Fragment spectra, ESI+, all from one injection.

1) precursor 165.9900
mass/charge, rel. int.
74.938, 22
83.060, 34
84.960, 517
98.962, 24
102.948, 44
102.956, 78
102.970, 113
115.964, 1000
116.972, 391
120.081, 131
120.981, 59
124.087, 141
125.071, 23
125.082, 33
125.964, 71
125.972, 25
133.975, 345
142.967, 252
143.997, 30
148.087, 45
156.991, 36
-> Reads as inorganic or metal-containing ion. This scan alone may not settle the call. RT 434 s.

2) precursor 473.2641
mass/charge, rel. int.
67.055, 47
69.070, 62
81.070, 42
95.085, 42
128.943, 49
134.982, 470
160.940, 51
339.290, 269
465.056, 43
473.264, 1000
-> [M+Na]+ of C22H43O7P; a weak lead is CCCCCCCCC=CCCCCCCCC(=O)OCC(O)COP(=O)(O)OC or something close to it. Class: Glycerophospholipids. RT 444 s.
Peaks: m/z 473.264 C22H43NaO7P+ precursor; m/z 339.290 C21H39O3+; m/z 134.982 CH5NaO4P+; m/z 95.085 C7H11+; m/z 81.070 C6H9+; m/z 69.070 C5H9+; m/z 67.055 C5H7+
Possible structures for C22H43O7P [M+Na]+ (probability): 53% CCCCCCCCC=CCCCCCCCC(=O)OCC(O)COP(=O)(O)OC; 8% CCCCCCCCC=CCCCCCCCC(=O)OC(CO)COP(=O)(O)OC; 39% not listed

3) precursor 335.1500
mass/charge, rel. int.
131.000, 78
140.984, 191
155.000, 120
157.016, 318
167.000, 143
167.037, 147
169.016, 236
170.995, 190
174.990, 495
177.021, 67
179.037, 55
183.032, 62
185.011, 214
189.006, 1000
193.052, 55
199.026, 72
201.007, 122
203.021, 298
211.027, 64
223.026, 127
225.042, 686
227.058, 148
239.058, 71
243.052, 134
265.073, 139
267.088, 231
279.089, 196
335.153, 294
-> Probably not a sample metabolite as such: nickel adduct ion, NiC16H27N3O+. RT 448 s.

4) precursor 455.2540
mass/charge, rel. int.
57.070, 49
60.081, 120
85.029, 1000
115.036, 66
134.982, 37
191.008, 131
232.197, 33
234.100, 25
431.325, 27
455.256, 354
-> Low-mass fragments fit 85.029 C4H5O2+, 60.081 C3H10N+. Formula: undetermined. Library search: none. RT 435 s.

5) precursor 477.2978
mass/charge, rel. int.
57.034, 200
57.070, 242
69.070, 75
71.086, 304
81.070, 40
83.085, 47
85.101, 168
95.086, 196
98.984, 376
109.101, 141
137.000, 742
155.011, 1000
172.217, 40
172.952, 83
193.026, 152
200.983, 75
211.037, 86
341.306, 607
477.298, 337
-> Tentative composition C24H46O7P+. This ion alone may not settle the call. RT 451 s.
Peaks: m/z 477.298 C24H46O7P+ precursor; m/z 341.306 C21H41O3+; m/z 211.037 C6H12O6P+; m/z 193.026 C6H10O5P+; m/z 155.011 C3H8O5P+; m/z 137.000 C3H6O4P+; m/z 109.101 C8H13+; m/z 98.984 H4O4P+; m/z 95.086 C7H11+; m/z 85.101 C6H13+; m/z 83.085 C6H11+; m/z 71.086 C5H11+; m/z 69.070 C5H9+; m/z 57.070 C4H9+; m/z 57.034 C3H5O+

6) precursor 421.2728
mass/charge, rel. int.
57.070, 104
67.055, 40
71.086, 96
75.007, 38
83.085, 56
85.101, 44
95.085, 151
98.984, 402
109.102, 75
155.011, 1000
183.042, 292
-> Tentative composition C21H42O6P+. RT 437 s.
Peaks: m/z 183.042 C5H12O5P+; m/z 155.011 C3H8O5P+; m/z 109.102 C8H13+; m/z 98.984 H4O4P+; m/z 95.085 C7H11+; m/z 85.101 C6H13+; m/z 83.085 C6H11+; m/z 71.086 C5H11+; m/z 57.070 C4H9+

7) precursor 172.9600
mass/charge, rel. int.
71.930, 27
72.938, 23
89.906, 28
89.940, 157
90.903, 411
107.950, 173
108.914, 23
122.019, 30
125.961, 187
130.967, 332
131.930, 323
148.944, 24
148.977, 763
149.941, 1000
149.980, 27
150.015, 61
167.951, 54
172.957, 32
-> Reads as inorganic or metal-containing ion. RT 437 s.

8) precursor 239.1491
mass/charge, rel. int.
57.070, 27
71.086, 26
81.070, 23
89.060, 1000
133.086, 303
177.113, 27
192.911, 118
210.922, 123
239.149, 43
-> Likely pentaethylene glycol, OCCOCCOCCOCCOCCO (C10H22O6, [M+H]+). Class: Organooxygen compounds. RT 442 s.
Peaks: m/z 239.149 C10H23O6+ precursor; m/z 133.086 C6H13O3+; m/z 89.060 C4H9O2+
Possible structures for C10H22O6 [M+H]+ (probability): 86% pentaethylene glycol, OCCOCCOCCOCCOCCO; 14% not listed

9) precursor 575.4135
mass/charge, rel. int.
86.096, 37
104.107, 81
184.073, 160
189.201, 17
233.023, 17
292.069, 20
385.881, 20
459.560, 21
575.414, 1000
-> Low-mass fragments fit 104.107 C5H14NO+, 86.096 C5H12N+. Formula: undetermined. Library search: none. RT 440 s.

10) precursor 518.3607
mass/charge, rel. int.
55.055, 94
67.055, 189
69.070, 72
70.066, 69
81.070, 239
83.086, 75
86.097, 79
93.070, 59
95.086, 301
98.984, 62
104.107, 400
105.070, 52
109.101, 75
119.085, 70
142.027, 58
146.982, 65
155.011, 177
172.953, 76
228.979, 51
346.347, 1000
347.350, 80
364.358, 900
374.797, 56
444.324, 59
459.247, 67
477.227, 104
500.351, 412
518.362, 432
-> Tentatively the lipid LPE O-22:3 (C27H52NO6P, [M+H]+). RT 437 s.
Peaks: m/z 518.362 C27H53NO6P+ precursor; m/z 500.351 C27H51NO5P+; m/z 444.324 C24H47NO4P+; m/z 364.358 C24H46NO+; m/z 346.347 C24H44N+; m/z 155.011 C3H8O5P+; m/z 142.027 C2H9NO4P+; m/z 119.085 C9H11+; m/z 109.101 C8H13+; m/z 105.070 C8H9+; m/z 104.107 C5H14NO+; m/z 98.984 H4O4P+; m/z 95.086 C7H11+; m/z 93.070 C7H9+; m/z 86.097 C5H12N+; m/z 83.086 C6H11+; m/z 81.070 C6H9+; m/z 70.066 C4H8N+; m/z 69.070 C5H9+; m/z 67.055 C5H7+; m/z 55.055 C4H7+

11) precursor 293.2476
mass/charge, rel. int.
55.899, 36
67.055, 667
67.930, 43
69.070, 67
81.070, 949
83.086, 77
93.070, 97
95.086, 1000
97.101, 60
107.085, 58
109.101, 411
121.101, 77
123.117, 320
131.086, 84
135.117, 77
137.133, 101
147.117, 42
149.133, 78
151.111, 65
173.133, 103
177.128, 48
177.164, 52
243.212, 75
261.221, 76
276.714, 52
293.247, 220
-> Tentatively the lipid FA 18:3 methyl ester (C19H32O2, [M+H]+). RT 436 s.
Peaks: m/z 293.247 C19H33O2+ precursor; m/z 261.221 C18H29O+; m/z 177.164 C13H21+; m/z 177.128 C12H17O+; m/z 149.133 C11H17+; m/z 147.117 C11H15+; m/z 137.133 C10H17+; m/z 135.117 C10H15+; m/z 131.086 C10H11+; m/z 123.117 C9H15+; m/z 121.101 C9H13+; m/z 109.101 C8H13+; m/z 107.085 C8H11+; m/z 97.101 C7H13+; m/z 95.086 C7H11+; m/z 93.070 C7H9+; m/z 83.086 C6H11+; m/z 81.070 C6H9+; m/z 69.070 C5H9+; m/z 67.055 C5H7+

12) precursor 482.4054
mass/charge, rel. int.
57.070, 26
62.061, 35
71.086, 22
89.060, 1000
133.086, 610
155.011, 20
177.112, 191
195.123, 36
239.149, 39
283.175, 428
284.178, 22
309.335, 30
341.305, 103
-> Likely formula C25H52O7 ([M+NH4]+, ion C25H56NO7+). Class: Organooxygen compounds. RT 441 s.
Peaks: m/z 283.175 C12H27O7+
Possible structures for C25H52O7 [M+NH4]+ (probability): 27% CCCCCCCCCCCCCOCCOCCOCCOCCOCCOCCO; 8% CCCCCCCCCCCC(C)OCCOCCOCCOCCOCCOCCO (in silico); 65% not listed

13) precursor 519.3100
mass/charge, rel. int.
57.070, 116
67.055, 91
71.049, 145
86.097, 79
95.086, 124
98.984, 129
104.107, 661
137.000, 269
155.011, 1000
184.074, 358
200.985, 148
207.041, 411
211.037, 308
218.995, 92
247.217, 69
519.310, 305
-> Low-mass fragments fit 104.107 C5H14NO+, 95.086 C7H11+, 86.097 C5H12N+, 71.049 C4H7O+, 67.055 C5H7+, 57.070 C4H9+. Formula: undetermined. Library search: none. RT 449 s.

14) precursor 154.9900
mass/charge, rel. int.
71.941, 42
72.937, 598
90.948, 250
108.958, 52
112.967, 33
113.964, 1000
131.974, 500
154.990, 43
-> Reads as inorganic or metal-containing ion. RT 442 s.

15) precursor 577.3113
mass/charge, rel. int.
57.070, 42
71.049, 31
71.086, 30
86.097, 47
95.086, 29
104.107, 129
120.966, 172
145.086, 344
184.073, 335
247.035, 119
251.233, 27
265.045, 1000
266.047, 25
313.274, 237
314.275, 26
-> Low-mass fragments fit 145.086 C7H13O3+, 104.107 C5H14NO+. Formula: undetermined. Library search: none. RT 449 s.

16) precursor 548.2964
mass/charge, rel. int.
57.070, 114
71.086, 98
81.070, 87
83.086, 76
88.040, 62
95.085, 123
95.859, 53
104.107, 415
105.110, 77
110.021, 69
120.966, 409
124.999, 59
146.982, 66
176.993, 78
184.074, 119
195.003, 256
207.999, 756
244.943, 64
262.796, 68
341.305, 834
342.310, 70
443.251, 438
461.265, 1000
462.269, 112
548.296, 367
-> Tentatively the lipid LPS 18:0 (C24H48NO9P, [M+Na]+). RT 445 s.
Peaks: m/z 548.296 C24H48NNaO9P+ precursor; m/z 341.305 C21H41O3+; m/z 207.999 C3H8NNaO6P+; m/z 195.003 C3H9NaO6P+; m/z 176.993 C3H7NaO5P+; m/z 146.982 C2H5NaO4P+; m/z 110.021 C3H5NNaO2+; m/z 104.107 C5H14NO+; m/z 95.085 C7H11+; m/z 88.040 C3H6NO2+; m/z 83.086 C6H11+; m/z 81.070 C6H9+; m/z 71.086 C5H11+; m/z 57.070 C4H9+

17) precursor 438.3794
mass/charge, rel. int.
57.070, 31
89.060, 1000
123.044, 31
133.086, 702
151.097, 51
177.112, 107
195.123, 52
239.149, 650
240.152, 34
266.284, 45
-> Likely formula C23H48O6 ([M+NH4]+, ion C23H52NO6+). Class: Organooxygen compounds. RT 443 s.
Peaks: m/z 239.149 C10H23O6+; m/z 195.123 C8H19O5+; m/z 151.097 C6H15O4+
Possible structures for C23H48O6 [M+NH4]+ (probability): 20% 2-[2-[2-[2-(2-tridecoxyethoxy)ethoxy]ethoxy]ethoxy]ethanol, CCCCCCCCCCCCCOCCOCCOCCOCCOCCO; 11% CCCCCCCCCCCC(C)OCCOCCOCCOCCOCCO (in silico); 69% not listed

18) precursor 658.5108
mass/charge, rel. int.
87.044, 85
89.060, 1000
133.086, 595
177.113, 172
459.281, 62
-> Likely formula C33H68O11 ([M+NH4]+, ion C33H72NO11+). Class: Organooxygen compounds. RT 436 s.
Peaks: m/z 459.281 C20H43O11+; m/z 177.113 C8H17O4+; m/z 133.086 C6H13O3+; m/z 89.060 C4H9O2+; m/z 87.044 C4H7O2+
Possible structures for C33H68O11 [M+NH4]+ (probability): 23% C13-Alcohol-10-ethoxylate, CCCCCCCCCCCCCOCCOCCOCCOCCOCCOCCOCCOCCOCCOCCO; 20% CCCCCCCCCCCC(C)OCCOCCOCCOCCOCCOCCOCCOCCOCCOCCO; 5% CC(C)CCCCCCCCCCOCCOCCOCCOCCOCCOCCOCCOCCOCCOCCO; 52% not listed

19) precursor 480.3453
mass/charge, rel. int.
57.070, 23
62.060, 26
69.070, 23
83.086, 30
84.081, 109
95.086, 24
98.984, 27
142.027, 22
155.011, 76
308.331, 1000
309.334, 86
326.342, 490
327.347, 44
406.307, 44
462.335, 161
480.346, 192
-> Likely the lipid LPE O-19:1 (C24H50NO6P, [M+H]+). RT 438 s.
Peaks: m/z 480.346 C24H51NO6P+ precursor; m/z 462.335 C24H49NO5P+; m/z 406.307 C21H45NO4P+; m/z 326.342 C21H44NO+; m/z 308.331 C21H42N+; m/z 155.011 C3H8O5P+; m/z 84.081 C5H10N+

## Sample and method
Species: Mus musculus
MS platform: Q Exactive
Material: caecum
Extract: methanol-water (1:1)
Method: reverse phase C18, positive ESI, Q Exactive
Title: ABX 3D Mouse Plates 1-16
Keywords: 3DMouse
